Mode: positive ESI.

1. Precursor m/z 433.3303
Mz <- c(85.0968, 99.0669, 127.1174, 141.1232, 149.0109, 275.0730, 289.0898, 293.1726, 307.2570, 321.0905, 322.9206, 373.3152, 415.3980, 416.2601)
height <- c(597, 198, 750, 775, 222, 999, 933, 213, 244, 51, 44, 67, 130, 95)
Ion formula probably C27H45O4+. A better scan would help confirm this. Much of the strong signal is not assigned to this ion. Retention 4666 s.

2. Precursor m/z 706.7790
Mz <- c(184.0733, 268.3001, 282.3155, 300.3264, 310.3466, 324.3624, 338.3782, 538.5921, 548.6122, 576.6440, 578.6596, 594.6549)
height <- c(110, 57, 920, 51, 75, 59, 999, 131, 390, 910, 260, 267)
ann <- c(NA, "C18H38N+", "C19H40N+", "C19H42NO+", "C21H44N+", "C22H46N+", "C23H48N+", "C36H76NO+", "C38H78N+", "C40H82N+", "C40H84N+", "C40H84NO+")
Ion formula probably C48H100NO+. Estimated probability 0.67. Retention 4671 s.

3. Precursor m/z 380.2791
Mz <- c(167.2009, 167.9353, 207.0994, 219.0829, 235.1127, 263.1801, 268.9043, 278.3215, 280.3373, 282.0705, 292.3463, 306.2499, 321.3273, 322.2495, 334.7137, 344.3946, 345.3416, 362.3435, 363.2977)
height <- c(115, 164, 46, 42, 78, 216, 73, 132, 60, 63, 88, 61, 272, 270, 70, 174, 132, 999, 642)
Ion formula probably C22H38NO4+. Much of the strong signal is not assigned to this ion. Retention 4673 s.

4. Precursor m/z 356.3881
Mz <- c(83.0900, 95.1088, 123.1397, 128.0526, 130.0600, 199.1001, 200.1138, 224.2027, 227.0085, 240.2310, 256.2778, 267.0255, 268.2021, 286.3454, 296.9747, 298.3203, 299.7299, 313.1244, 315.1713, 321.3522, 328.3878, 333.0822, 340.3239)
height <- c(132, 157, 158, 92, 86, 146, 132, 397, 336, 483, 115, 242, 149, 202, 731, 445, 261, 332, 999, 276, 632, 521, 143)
Ion formula probably C23H50NO+. A better scan would help confirm this. Much of the strong signal is not assigned to this ion. Retention 4676 s.

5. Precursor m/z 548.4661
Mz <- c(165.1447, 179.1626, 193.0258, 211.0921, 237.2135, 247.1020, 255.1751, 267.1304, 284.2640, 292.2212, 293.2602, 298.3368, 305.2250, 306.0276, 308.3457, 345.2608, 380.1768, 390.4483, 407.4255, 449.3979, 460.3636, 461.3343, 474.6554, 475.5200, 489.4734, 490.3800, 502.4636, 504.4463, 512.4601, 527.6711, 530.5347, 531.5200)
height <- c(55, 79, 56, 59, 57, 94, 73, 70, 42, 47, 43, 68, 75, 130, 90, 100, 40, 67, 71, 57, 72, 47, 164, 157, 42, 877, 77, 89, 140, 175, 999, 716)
Ion formula probably C34H62NO4+. A better scan would help confirm this. Retention 4684 s.

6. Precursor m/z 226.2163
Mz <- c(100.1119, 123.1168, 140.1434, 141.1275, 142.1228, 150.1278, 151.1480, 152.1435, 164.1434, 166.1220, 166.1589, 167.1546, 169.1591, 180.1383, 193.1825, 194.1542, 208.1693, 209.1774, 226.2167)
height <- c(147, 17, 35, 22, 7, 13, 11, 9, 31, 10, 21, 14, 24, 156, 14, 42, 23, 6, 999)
ann <- c("C6H14N+", "C9H15+", "C9H18N+", "C9H17O+", "C8H16NO+", NA, "C11H19+", "C10H18N+", "C11H18N+", NA, "C11H20N+", NA, "C11H21O+", NA, NA, NA, NA, NA, "C14H28NO+ (precursor)")
Ion formula probably C14H28NO+. Estimated probability 0.51. Retention 4697 s.

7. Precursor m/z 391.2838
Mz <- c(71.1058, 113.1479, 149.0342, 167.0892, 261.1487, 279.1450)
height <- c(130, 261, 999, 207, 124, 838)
Ion formula probably C24H39O4+. A better scan would help confirm this. Much of the strong signal is not assigned to this ion. Retention 4708 s.

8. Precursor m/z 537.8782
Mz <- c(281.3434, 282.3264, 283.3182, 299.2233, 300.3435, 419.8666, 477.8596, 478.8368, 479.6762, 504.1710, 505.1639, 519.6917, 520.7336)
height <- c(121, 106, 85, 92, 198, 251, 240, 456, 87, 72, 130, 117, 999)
Likely inorganic or metal-containing ion. A better scan would help confirm this. Estimated probability 0.78. Retention 4715 s.

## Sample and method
Organism or sample type: Homo sapiens
Acquired on: LTQ Orbitrap Velos
Material: primary human microvascular endothelial cells
Time: 24 h
Treatment: mock infection
Method: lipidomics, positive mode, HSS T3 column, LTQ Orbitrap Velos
Extract: MPLEx chloroform phase (lipids)
Project: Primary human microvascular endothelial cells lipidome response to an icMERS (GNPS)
Tags: omics, lipidomics, MERS-CoV
